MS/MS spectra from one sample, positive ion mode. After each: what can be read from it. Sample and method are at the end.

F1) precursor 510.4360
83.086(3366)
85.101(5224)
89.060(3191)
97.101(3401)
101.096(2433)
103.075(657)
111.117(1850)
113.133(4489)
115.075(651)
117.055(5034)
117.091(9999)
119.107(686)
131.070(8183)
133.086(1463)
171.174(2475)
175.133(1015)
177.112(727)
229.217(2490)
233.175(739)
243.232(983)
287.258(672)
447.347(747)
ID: Ion C27H60NO7+, likely [M+NH4]+ of C27H56O7; structure open. This scan alone may not settle the call. Eluted at 675 s.
Candidates for C27H56O7 [M+NH4]+, with the chance of each: CCCCCCCCCCCCCCCOCCOCCOCCOCCOCCOCCO 41%; something else 59%

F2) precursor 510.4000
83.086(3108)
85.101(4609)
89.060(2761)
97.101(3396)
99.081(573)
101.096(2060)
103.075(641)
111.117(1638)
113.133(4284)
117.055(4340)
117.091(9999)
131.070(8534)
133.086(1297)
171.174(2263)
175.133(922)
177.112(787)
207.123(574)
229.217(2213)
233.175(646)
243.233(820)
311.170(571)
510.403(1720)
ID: Fragment formulas: 131.070 C6H11O3+, 117.091 C6H13O2+, 85.101 C6H13+. Ion C26H56NO8+, likely [M+NH4]+ of C26H52O8; structure open. Eluted at 675 s.

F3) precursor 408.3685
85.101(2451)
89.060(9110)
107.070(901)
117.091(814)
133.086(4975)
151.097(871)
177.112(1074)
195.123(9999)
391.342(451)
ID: Main product ions: 195.123 C8H19O5+, 151.097 C6H15O4+, 107.070 C4H11O3+, 85.101 C6H13+. Tentatively 2-[2-[2-(2-tetradecoxyethoxy)ethoxy]ethoxy]ethanol, CCCCCCCCCCCCCCOCCOCCOCCOCCO or a related isomer (C22H46O5, [M+NH4]+). Eluted at 676 s.
Candidates for C22H46O5 [M+NH4]+, with the chance of each: 2-[2-[2-(2-tetradecoxyethoxy)ethoxy]ethoxy]ethanol, CCCCCCCCCCCCCCOCCOCCOCCOCCO 37%; something else 63%

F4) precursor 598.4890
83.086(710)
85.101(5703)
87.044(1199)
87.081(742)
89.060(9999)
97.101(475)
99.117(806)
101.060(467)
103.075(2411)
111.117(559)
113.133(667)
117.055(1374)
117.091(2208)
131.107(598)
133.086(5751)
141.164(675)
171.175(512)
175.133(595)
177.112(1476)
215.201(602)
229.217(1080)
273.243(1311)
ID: Peaks explained: 103.075 C5H11O2+, 85.101 C6H13+. Ion C31H68NO9+, likely [M+NH4]+ of C31H64O9; structure open. Likely class: Organooxygen compounds. Eluted at 676 s.
Candidates for C31H64O9 [M+NH4]+, with the chance of each: CCCCCCCCCCCCOCCOCCOCCOCCOCCOCCOCCOCCOC(C)C 9%; CCCCCCCCCCCCOCC(C)OCC(C)OCC(C)OCCOCCOCCOCCOCCO 4%; something else 87%

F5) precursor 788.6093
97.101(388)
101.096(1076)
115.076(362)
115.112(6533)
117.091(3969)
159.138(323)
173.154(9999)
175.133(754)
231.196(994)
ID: Assigned ions: 173.154 C10H21O2+, 117.091 C6H13O2+, 115.112 C7H15O+, 101.096 C6H13O+. Ion C40H86NO13+, likely [M+NH4]+ of C40H82O13; structure open. Eluted at 676 s.
Candidates for C40H82O13 [M+NH4]+, with the chance of each: CCCCOCC(C)OCC(C)OCC(C)OCC(C)OCC(C)OCC(C)OCC(C)OCC(C)OCC(C)OCC(C)OCC(C)OCC(C)O 49%; CCCCOC(C)COC(C)COC(C)COC(C)COC(C)COC(C)COC(C)COC(C)COC(C)COC(C)COC(C)COC(C)CO 15%; something else 36%

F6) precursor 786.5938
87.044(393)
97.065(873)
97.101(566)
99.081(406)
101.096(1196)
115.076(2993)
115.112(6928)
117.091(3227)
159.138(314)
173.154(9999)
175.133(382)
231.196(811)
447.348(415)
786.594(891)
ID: Fragments: 173.154 C10H21O2+, 117.091 C6H13O2+, 115.112 C7H15O+, 115.076 C6H11O2+. Ion formula probably C40H84NO13+. Eluted at 677 s.

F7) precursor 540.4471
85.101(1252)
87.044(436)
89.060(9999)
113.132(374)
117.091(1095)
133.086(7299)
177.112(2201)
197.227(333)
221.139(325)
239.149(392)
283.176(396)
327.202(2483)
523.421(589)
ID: Fragment formulas: 523.421 C28H59O8+, 327.202 C14H31O8+, 117.091 C6H13O2+, 85.101 C6H13+. Tentatively CCCCCCCCCCCCCCOCCOCCOCCOCCOCCOCCOCCO or a related isomer (C28H58O8, [M+NH4]+). Eluted at 678 s.
Candidates for C28H58O8 [M+NH4]+, with the chance of each: CCCCCCCCCCCCCCOCCOCCOCCOCCOCCOCCOCCO 35%; something else 65%

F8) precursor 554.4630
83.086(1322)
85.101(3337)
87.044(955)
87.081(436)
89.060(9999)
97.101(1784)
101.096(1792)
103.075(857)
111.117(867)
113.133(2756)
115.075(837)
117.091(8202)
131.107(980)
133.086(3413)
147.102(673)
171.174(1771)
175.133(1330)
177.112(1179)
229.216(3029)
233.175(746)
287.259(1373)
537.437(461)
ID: Peaks explained: 229.216 C14H29O2+, 117.091 C6H13O2+, 113.133 C8H17+, 85.101 C6H13+. Tentatively CCCCCCCCCCCCCCCOCCOCCOCCOCCOCCOCCOCCO or a related isomer (C29H60O8, [M+NH4]+). Eluted at 678 s.

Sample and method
Source given for the study: environmental samples
Mass spectrometer: Q Exactive
Run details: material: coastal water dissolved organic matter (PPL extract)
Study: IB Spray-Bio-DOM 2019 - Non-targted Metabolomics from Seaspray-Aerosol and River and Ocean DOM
